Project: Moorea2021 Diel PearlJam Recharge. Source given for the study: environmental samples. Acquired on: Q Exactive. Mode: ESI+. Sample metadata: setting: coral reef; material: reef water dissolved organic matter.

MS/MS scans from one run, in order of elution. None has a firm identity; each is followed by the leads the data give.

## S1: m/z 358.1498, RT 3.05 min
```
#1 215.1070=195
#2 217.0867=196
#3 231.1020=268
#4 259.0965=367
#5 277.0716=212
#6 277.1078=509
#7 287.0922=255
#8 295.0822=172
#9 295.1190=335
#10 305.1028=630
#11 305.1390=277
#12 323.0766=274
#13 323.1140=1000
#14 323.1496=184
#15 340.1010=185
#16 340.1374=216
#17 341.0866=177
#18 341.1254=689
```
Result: Ion C16H24NO8+, likely [M+NH4]+ of C16H20O8; structure open. Confidence 0.97.
Peak assignments: 215.1070 C14H15O2+; 217.0867 C13H13O3+; 231.1020 C14H15O3+; 259.0965 C15H15O4+; 277.0716 C14H13O6+; 277.1078 C15H17O5+; 287.0922 C16H15O5+; 295.0822 C14H15O7+; 305.1028 C16H17O6+

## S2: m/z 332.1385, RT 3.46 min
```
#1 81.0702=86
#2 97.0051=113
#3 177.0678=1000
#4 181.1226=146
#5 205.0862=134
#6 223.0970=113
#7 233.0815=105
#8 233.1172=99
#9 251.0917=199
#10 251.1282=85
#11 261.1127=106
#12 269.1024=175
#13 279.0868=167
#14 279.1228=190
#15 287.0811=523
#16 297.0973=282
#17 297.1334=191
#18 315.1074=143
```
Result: Probably not a sample metabolite as such: calcium adduct ion, CaC13H26NO6+. Confidence 0.56.

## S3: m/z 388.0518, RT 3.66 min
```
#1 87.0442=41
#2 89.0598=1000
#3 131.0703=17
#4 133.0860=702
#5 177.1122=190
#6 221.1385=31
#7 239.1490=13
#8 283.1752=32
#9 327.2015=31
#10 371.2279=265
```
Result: Candidate ion formulas, none certain: C11H16N3NaO9P+, score 0.84. Top candidate: [M+Na]+ of C11H16N3O9P. If C11H16N3NaO9P+: assigned ions: 133.0860 C6H13O3+, 89.0598 C4H9O2+, 87.0442 C4H7O2+.

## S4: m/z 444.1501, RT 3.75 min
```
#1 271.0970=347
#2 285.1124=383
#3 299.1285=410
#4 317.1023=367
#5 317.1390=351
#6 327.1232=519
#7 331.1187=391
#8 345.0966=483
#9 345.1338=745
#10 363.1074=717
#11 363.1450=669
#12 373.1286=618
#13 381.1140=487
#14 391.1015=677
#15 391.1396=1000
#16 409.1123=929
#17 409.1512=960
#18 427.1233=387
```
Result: Ion C19H26NO11+, likely [M+NH4]+ of C19H22O11; structure open. Confidence 0.96.
Peak assignments: 271.0970 C16H15O4+; 285.1124 C17H17O4+; 299.1285 C18H19O4+; 317.1023 C17H17O6+; 317.1390 C18H21O5+; 331.1187 C18H19O6+; 345.0966 C18H17O7+; 363.1074 C18H19O8+; 409.1123 C19H21O10+; 427.1233 C19H23O11+

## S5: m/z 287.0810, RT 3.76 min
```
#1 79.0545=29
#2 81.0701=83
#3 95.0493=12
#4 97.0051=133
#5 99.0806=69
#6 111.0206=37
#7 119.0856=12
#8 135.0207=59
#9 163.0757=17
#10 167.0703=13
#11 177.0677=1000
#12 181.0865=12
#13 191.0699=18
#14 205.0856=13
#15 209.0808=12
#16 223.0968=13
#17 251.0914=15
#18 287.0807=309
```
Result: Likely CCC1(COP(C)(=O)OC)COP(C)(=O)OC1 (C9H20O6P2, [M+H]+). Class: Organooxygen compounds. Confidence 0.77.
Peak assignments: 81.0701 C6H9+; 97.0051 CH6O3P+; 99.0806 C6H11O+; 135.0207 C4H8O3P+; 177.0677 C7H14O3P+ (*CC1(CC)COP(C)(=O)OC1); 287.0807 C9H21O6P2+ precursor
Possible structures for C9H20O6P2 [M+H]+ (probability): 0.77 CCC1(COP(C)(=O)OC)COP(C)(=O)OC1; 0.23 other

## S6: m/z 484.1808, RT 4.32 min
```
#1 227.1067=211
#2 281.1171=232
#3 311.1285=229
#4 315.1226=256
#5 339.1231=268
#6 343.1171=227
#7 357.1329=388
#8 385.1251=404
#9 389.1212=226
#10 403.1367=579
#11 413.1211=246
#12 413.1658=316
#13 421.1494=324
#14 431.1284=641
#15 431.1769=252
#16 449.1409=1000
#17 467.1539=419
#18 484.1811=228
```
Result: Ion C22H30NO11+, likely [M+NH4]+ of C22H26O11; structure open. Confidence 0.90.
Peak assignments: 227.1067 C15H15O2+; 311.1285 C19H19O4+; 315.1226 C18H19O5+; 339.1231 C20H19O5+; 343.1171 C19H19O6+; 357.1329 C20H21O6+; 421.1494 C21H25O9+; 467.1539 C22H27O11+; 484.1811 C22H30NO11+ precursor

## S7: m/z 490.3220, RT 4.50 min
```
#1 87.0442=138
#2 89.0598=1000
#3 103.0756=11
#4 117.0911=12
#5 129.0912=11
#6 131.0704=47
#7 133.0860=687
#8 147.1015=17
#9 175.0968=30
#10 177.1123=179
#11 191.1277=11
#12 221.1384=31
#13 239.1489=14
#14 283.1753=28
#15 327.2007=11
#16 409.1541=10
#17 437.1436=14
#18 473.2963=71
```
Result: Likely COCCOCCOCCOCCOCCOCCOCCOCCOCCOCCO (C21H44O11, [M+NH4]+). Class: Organooxygen compounds. Confidence 0.73.
Peak assignments: 87.0442 C4H7O2+; 89.0598 C4H9O2+; 131.0704 C6H11O3+; 133.0860 C6H13O3+; 177.1123 C8H17O4+; 473.2963 C21H45O11+
Possible structures for C21H44O11 [M+NH4]+ (probability): 0.73 COCCOCCOCCOCCOCCOCCOCCOCCOCCOCCO; 0.27 other

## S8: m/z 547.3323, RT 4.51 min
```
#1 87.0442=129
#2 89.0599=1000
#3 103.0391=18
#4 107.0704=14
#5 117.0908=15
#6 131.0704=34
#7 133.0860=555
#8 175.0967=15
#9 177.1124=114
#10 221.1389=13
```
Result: Likely dodecaethylene glycol, OCCOCCOCCOCCOCCOCCOCCOCCOCCOCCOCCOCCO (C24H50O13, [M+H]+). Class: Organooxygen compounds. Confidence 0.84.
Peak assignments: 87.0442 C4H7O2+; 89.0599 C4H9O2+ (*CCOCCO); 133.0860 C6H13O3+ (*CCOCCOCCO); 177.1124 C8H17O4+ (*CCOCCOCCOCCO)
Possible structures for C24H50O13 [M+H]+ (probability): 0.84 dodecaethylene glycol, OCCOCCOCCOCCOCCOCCOCCOCCOCCOCCOCCOCCO; 0.16 other
